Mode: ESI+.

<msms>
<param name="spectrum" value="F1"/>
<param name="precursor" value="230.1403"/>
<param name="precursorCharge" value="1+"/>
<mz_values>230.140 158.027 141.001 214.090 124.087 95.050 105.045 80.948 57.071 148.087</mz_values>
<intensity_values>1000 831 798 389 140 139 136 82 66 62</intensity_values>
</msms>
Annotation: Ion formula probably C12H16N5+. The call may need more than this one scan. Some main peaks are unassigned, so the spectrum may be mixed. Elutes at 3.0 min.

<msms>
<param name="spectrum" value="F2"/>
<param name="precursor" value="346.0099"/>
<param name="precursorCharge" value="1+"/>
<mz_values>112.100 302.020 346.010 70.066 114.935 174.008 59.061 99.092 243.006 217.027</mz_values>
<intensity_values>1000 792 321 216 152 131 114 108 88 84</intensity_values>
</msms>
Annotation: Probably not a sample metabolite as such: iron adduct ion, FeC10H14N2O8+. Confidence 0.56. Elutes at 3.0 min.

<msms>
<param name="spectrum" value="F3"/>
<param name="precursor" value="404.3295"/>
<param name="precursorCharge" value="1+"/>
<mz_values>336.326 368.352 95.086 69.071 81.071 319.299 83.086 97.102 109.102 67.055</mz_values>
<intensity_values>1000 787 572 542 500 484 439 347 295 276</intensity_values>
<assignment>"C22H42NO+" "C23H46NO2+" "C7H11+" "C5H9+" "C6H9+" "" "C6H11+" "C7H13+" "C8H13+" "C5H7+"</assignment>
</msms>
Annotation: Ion formula probably C23H47ClNO2+. Confidence 0.52. Elutes at 3.1 min.

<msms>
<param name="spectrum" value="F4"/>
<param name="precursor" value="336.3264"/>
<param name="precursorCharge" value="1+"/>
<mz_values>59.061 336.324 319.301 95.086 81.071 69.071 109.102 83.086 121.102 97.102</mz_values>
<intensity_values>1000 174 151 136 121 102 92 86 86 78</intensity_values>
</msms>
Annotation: Ion formula C22H42NO+; adduct and structure open. This scan alone may not settle the call. Some main peaks are unassigned, so the spectrum may be mixed. Elutes at 3.1 min.

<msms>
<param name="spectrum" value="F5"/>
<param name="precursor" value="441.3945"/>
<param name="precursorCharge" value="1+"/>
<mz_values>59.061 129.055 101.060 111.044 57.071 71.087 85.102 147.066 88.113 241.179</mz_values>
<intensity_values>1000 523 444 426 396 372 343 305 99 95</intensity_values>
<assignment>"" "C6H9O3+" "C5H9O2+" "C6H7O2+" "C4H9+" "C5H11+" "C6H13+" "C6H11O4+" "" ""</assignment>
</msms>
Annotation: C27H53O4+; most likely C27H52O4 as [M+H]+. No structure assigned. Class: Fatty Acyls. Confidence 0.90. Elutes at 3.1 min.
Possible structures for C27H52O4 [M+H]+ (probability): CCCCCCCCCCCCCOC(=O)CCCCC(=O)OCCCCCCCC (in silico), p=0.14; other, p=0.86

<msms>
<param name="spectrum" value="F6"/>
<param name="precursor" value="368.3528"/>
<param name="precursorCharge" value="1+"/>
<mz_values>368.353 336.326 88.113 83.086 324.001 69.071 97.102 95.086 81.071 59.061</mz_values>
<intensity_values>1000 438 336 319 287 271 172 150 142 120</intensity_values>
<assignment>"C23H46NO2+ (precursor)" "C22H42NO+" "C5H14N+" "C6H11+" "" "C5H9+" "C7H13+" "C7H11+" "C6H9+" ""</assignment>
</msms>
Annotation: C23H46NO2+; most likely C23H45NO2 as [M+H]+. No structure assigned. Confidence 0.89. Elutes at 3.1 min.

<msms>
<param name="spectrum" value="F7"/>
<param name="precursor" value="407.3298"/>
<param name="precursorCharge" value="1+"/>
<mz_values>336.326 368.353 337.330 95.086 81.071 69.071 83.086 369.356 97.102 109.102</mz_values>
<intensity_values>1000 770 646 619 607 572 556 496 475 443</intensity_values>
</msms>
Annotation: By mass alone: 109.102 C8H13+, 97.102 C7H13+, 95.086 C7H11+, 83.086 C6H11+, 81.071 C6H9+, 69.071 C5H9+. Elutes at 3.2 min.

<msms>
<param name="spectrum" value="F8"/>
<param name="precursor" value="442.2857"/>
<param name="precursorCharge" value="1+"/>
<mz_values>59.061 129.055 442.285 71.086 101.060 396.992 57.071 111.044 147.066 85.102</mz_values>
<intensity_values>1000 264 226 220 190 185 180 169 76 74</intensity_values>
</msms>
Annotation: By mass alone: 85.102 C6H13+, 71.086 C5H11+, 59.061 C2H7N2+, 57.071 C4H9+. Elutes at 3.2 min.

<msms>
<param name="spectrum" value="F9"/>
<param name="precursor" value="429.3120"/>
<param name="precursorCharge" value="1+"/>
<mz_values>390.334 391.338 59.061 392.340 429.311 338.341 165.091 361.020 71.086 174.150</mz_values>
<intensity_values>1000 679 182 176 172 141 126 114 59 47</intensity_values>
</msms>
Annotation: By mass alone: 71.086 C5H11+, 59.061 C2H7N2+. Elutes at 3.2 min.

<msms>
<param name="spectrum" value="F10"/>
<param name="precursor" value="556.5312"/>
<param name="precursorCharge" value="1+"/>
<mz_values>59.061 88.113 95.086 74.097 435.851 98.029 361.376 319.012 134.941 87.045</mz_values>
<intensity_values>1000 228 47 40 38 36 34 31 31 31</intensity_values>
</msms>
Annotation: By mass alone: 88.113 C5H14N+, 59.061 C2H7N2+. Elutes at 3.2 min.

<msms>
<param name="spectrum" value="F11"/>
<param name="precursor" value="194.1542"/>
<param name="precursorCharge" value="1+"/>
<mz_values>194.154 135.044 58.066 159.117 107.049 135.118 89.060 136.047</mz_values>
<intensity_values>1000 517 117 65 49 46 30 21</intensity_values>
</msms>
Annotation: C12H20NO+; most likely C12H19NO as [M+H]+. No structure assigned. Elutes at 3.2 min.

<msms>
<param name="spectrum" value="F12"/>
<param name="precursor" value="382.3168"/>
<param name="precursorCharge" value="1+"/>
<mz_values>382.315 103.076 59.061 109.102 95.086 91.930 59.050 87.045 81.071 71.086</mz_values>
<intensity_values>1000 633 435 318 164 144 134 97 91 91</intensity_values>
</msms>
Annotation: By mass alone: 109.102 C8H13+, 103.076 C5H11O2+, 95.086 C7H11+, 87.045 C4H7O2+, 81.071 C6H9+, 71.086 C5H11+, 59.061 C2H7N2+, 59.050 C3H7O+. Formula candidates: C20H40N5O2+, score 0.21. Elutes at 3.2 min.

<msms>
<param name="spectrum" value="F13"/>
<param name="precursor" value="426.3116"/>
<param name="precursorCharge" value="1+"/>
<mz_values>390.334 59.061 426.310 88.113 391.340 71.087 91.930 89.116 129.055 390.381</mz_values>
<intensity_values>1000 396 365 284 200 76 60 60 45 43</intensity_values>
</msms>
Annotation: By mass alone: 88.113 C5H14N+, 71.087 C5H11+, 59.061 C2H7N2+. Elutes at 3.3 min.

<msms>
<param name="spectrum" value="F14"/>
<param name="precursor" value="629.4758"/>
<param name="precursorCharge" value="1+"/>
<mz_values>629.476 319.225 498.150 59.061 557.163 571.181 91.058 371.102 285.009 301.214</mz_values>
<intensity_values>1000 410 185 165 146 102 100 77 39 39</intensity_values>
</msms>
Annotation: By mass alone: 59.061 C2H7N2+. Elutes at 3.3 min.

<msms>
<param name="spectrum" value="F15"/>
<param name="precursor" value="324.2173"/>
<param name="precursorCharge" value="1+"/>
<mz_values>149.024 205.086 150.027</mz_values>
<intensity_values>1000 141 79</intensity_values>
<assignment>"C8H5O3+" "" ""</assignment>
</msms>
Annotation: Tentatively 2-O-(3-methylbutyl) 1-O-pentyl benzene-1,2-dicarboxylate, CCCCCOC(=O)c1ccccc1C(=O)OCCC(C)C or a related isomer (C18H26O4, [M+NH4]+). Class: Benzene and substituted derivatives. Confidence 0.51. Elutes at 3.3 min.

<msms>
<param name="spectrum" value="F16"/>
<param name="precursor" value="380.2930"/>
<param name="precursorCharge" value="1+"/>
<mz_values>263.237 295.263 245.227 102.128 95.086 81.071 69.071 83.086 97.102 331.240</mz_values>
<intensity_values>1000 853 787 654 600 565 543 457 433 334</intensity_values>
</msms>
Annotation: Formula candidates: C19H43NO4P+, score 0.67. If right, neutral C19H42NO4P, [M+H]+. Assuming C19H43NO4P+: fragments: 331.240 C18H36O3P+, 263.237 C18H31O+, 245.227 C18H29+, 102.128 C6H16N+, 97.102 C7H13+, 95.086 C7H11+, 83.086 C6H11+, 81.071 C6H9+, 69.071 C5H9+. Elutes at 3.3 min.

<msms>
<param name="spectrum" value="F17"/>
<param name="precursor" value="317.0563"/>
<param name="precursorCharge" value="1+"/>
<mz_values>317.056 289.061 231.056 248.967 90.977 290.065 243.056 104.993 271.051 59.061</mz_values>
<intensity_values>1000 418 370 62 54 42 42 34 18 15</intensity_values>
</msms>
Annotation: Losses from the precursor: C2H2O3 to 243.056, C3H2O3 to 231.056. Elutes at 3.3 min.

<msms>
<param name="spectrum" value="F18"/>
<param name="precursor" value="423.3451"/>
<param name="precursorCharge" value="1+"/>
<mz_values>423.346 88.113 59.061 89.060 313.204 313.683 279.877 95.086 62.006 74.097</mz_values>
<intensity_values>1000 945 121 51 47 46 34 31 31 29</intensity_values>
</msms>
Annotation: By mass alone: 89.060 C4H9O2+, 88.113 C5H14N+, 59.061 C2H7N2+. Formula candidates: C22H43N6O2+, score 0.20. Elutes at 3.3 min.

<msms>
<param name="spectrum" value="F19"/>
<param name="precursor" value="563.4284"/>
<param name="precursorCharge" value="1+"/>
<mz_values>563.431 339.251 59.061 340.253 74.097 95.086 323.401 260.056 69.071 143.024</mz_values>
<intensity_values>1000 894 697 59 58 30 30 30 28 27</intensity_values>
<assignment>"C32H60NaO6+ (precursor)" "C18H36NaO4+" "" "" "" "" "" "" "" ""</assignment>
</msms>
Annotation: C32H60NaO6+; most likely C32H60O6 as [M+Na]+. No structure assigned. This ion alone may not settle the call. Confidence 0.86. Elutes at 3.4 min.

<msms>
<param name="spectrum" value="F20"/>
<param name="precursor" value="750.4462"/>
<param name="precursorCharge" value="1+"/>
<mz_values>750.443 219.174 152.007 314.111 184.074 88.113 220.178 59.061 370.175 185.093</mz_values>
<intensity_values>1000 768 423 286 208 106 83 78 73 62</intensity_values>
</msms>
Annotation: By mass alone: 88.113 C5H14N+, 59.061 C2H7N2+. Elutes at 3.4 min.

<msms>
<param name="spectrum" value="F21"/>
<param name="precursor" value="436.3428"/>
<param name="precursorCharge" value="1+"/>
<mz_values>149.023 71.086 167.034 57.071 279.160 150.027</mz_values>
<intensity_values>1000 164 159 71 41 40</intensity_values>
<assignment>"C8H5O3+" "C5H11+" "C8H7O4+" "C4H9+" "C16H23O4+" ""</assignment>
</msms>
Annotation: C26H46NO4+; most likely C26H42O4 as [M+NH4]+. No structure assigned. Class: Benzene and substituted derivatives. Confidence 0.93. Elutes at 3.4 min.
Possible structures for C26H42O4 [M+NH4]+ (probability): Dinonyl phthalate, CCCCCCCCCOC(=O)c1ccccc1C(=O)OCCCCCCCCC, p=0.11; Octyl decyl phthalate, CCCCCCCCCCOC(=O)c1ccccc1C(=O)OCCCCCCCC, p=0.05; 1-O-heptyl 2-O-undecyl benzene-1,2-dicarboxylate, CCCCCCCCCCCOC(=O)c1ccccc1C(=O)OCCCCCCC, p=0.04; bis(2-ethylheptyl) benzene-1,2-dicarboxylate, CCCCCC(CC)COC(=O)c1ccccc1C(=O)OCC(CC)CCCCC, p=0.03; other, p=0.77

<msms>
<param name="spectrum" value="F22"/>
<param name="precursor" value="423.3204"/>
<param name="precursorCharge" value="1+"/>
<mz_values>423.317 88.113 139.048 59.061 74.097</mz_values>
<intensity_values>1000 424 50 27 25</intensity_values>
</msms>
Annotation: By mass alone: 88.113 C5H14N+, 74.097 C4H12N+, 59.061 C2H7N2+. Formula candidates: C24H43N2O4+, score 0.29. Elutes at 3.4 min.

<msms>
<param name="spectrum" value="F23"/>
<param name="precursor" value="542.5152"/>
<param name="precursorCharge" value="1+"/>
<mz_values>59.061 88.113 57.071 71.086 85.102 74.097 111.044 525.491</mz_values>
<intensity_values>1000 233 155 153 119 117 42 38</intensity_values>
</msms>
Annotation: Ion formula probably C33H68NO4+. The call may need more than this one scan. Some main peaks are unassigned, so the spectrum may be mixed. Elutes at 3.4 min.

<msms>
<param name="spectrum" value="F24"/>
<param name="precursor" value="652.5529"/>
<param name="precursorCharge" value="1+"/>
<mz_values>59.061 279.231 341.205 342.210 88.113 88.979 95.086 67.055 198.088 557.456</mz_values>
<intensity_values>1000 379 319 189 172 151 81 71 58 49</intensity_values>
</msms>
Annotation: Ion formula probably C39H74NO6+. The call may need more than this one scan. Some main peaks are unassigned, so the spectrum may be mixed. Elutes at 3.4 min.

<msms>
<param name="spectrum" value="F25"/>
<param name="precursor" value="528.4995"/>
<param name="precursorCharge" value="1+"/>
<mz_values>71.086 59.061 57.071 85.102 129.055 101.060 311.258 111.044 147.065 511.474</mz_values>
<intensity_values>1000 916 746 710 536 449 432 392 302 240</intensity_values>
<assignment>"C5H11+" "" "C4H9+" "C6H13+" "C6H9O3+" "C5H9O2+" "" "C6H7O2+" "C6H11O4+" "C32H63O4+"</assignment>
</msms>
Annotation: C32H66NO4+; most likely C32H62O4 as [M+NH4]+. No structure assigned. Confidence 0.90. Elutes at 3.4 min.
Possible structures for C32H62O4 [M+NH4]+ (probability): bis(11-methyldodecyl) hexanedioate, CC(C)CCCCCCCCCCOC(=O)CCCCC(=O)OCCCCCCCCCCC(C)C, p=0.16; ditridecyl hexanedioate, CCCCCCCCCCCCCOC(=O)CCCCC(=O)OCCCCCCCCCCCCC, p=0.12; other, p=0.72

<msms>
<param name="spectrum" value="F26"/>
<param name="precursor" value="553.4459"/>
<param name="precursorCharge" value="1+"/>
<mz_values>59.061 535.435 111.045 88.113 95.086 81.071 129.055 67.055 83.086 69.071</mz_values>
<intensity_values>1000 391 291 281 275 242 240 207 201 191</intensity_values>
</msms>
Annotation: Losses from the precursor: H2O to 535.435. By mass alone: 95.086 C7H11+, 88.113 C5H14N+, 83.086 C6H11+, 81.071 C6H9+, 69.071 C5H9+, 67.055 C5H7+, 59.061 C2H7N2+. Elutes at 3.5 min.

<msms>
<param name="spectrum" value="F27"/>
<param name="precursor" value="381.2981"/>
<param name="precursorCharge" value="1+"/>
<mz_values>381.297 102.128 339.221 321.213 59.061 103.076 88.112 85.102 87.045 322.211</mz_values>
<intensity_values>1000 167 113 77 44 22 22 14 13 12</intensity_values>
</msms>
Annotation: Ion formula C21H42NaO4+; adduct and structure open. This ion alone may not settle the call. Elutes at 3.5 min.

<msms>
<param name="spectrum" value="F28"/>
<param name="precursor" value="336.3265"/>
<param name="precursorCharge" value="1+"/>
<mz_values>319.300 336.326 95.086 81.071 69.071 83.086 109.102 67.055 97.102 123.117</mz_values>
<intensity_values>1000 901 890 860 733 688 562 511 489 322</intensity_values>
<assignment>"C22H39O+" "C22H42NO+ (precursor)" "C7H11+" "C6H9+" "C5H9+" "C6H11+" "C8H13+" "C5H7+" "C7H13+" "C9H15+"</assignment>
</msms>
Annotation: Tentatively the lipid FA 22:2 amide (C22H41NO, [M+H]+). Confidence 0.92. Elutes at 3.5 min.

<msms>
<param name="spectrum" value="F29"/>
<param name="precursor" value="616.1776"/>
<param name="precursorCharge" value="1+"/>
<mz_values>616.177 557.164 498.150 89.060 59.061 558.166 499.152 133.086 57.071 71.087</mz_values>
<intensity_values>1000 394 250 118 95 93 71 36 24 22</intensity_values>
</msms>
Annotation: By mass alone: 89.060 C4H9O2+, 71.087 C5H11+, 59.061 C2H7N2+, 57.071 C4H9+. Commonly read as 89.060 (polyethylene glycol unit), though other structures fit. Formula candidates: C28H30N3O13+, score 0.09. Elutes at 3.5 min.

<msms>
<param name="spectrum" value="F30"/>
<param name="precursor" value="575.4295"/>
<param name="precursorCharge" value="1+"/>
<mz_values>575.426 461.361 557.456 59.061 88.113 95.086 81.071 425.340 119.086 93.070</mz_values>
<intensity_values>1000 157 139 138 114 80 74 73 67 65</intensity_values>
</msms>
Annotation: By mass alone: 119.086 C9H11+, 95.086 C7H11+, 93.070 C7H9+, 88.113 C5H14N+, 81.071 C6H9+, 59.061 C2H7N2+. Elutes at 3.5 min.

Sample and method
Organism: Homo sapiens
Preparation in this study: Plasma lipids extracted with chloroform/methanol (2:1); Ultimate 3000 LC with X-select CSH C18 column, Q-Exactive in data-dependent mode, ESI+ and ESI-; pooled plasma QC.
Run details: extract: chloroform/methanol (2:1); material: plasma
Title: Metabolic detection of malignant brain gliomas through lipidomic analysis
Tags: Malignant brain gliomas, Lipidomics
